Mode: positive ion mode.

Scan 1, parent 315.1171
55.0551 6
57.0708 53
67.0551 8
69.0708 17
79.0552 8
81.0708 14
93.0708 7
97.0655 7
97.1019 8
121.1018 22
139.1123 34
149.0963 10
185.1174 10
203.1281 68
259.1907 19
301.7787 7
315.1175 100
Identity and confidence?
Small ions: 121.1018 C9H13+, 97.1019 C7H13+, 97.0655 C6H9O+, 93.0708 C7H9+, 81.0708 C6H9+, 79.0552 C6H7+, 69.0708 C5H9+, 67.0551 C5H7+, 55.0551 C4H7+. The spectrum may be mixed. Observed at 1.0 min. Energy setting: 40.

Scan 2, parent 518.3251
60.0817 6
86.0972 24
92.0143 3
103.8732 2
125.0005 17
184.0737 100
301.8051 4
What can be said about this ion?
Ion C26H49NO7P+, likely [M+H]+ of C26H48NO7P; structure open. Likely class: Glycerophospholipids. Observed at 1.0 min. Energy setting: 40.
Peaks:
- 60.0817 = C3H10N+
- 86.0972 = C5H12N+
- 125.0005 = C2H6O4P+
- 184.0737 = C5H15NO4P+

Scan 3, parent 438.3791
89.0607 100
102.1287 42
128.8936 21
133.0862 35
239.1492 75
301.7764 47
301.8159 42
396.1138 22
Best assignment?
The ion is C23H52NO6+. A better scan would help confirm this. Observed at 1.0 min. Energy setting: 40.

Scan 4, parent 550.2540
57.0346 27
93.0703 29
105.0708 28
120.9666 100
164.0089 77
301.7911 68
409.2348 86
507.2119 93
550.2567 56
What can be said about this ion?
Ion formula probably C26H42NNaO8P+. Another ion of the same compound would help confirm this. Observed at 1.0 min. Energy setting: 40.

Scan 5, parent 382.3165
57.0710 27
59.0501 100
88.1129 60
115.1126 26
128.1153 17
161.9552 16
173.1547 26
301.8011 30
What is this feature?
Ion formula probably C19H44NO6+. Observed at 1.0 min. Energy setting: 40.
Peaks:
- 57.0710 = C4H9+
- 59.0501 = C3H7O+
- 115.1126 = C7H15O+
- 173.1547 = C10H21O2+

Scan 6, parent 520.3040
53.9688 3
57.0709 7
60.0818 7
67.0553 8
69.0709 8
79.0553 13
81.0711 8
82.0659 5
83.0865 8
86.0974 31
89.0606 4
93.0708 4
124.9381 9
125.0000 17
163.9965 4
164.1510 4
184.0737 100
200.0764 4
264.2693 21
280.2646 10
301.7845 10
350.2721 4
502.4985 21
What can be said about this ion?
Small ions: 86.0974 C5H12N+, 83.0865 C6H11+, 69.0709 C5H9+. The spectrum may be mixed. Observed at 1.0 min. Energy setting: 40.

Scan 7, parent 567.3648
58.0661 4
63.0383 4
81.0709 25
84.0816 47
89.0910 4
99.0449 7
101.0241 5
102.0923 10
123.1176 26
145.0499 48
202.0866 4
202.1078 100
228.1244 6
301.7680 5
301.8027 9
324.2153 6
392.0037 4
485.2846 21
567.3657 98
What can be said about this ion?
Ion C30H51N2O8+, likely [M+H]+ of C30H50N2O8; structure open. Observed at 1.0 min. Energy setting: 40.
Peaks:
- 58.0661 = C3H8N+
- 81.0709 = C6H9+
- 84.0816 = C5H10N+
- 99.0449 = C5H7O2+
- 101.0241 = C4H5O3+
- 102.0923 = C5H12NO+
- 123.1176 = C9H15+
- 145.0499 = C6H9O4+
- 202.1078 = C9H16NO4+
- 228.1244 = C11H18NO4+
- 567.3657 = C30H51N2O8+ precursor

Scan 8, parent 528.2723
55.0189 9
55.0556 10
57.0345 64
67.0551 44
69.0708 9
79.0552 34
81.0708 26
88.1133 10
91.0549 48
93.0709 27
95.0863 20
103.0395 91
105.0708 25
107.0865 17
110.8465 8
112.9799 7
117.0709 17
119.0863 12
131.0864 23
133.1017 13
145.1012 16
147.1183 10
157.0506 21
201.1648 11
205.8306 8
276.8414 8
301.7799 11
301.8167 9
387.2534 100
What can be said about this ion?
Ion formula probably C26H43NO8P+. Likely class: Glycerophospholipids. Observed at 1.0 min. Energy setting: 40.
Peaks:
- 55.0189 = C3H3O+
- 57.0345 = C3H5O+
- 67.0551 = C5H7+
- 69.0708 = C5H9+
- 79.0552 = C6H7+
- 81.0708 = C6H9+
- 88.1133 = C5H14N+
- 91.0549 = C7H7+
- 93.0709 = C7H9+
- 95.0863 = C7H11+
- 103.0395 = C4H7O3+
- 105.0708 = C8H9+
- 107.0865 = C8H11+
- 117.0709 = C9H9+
- 119.0863 = C9H11+
- 131.0864 = C10H11+
- 133.1017 = C10H13+
- 145.1012 = C11H13+
- 147.1183 = C11H15+
- 157.0506 = C7H9O4+
- 201.1648 = C15H21+

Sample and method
Organism: Homo sapiens
Instrument: Thermo Q Exactive HF hybrid Orbitrap
Run details: strain: A549; time: 4 days; material: A549 cells; treatment: mock infection (DMEM only)
Title: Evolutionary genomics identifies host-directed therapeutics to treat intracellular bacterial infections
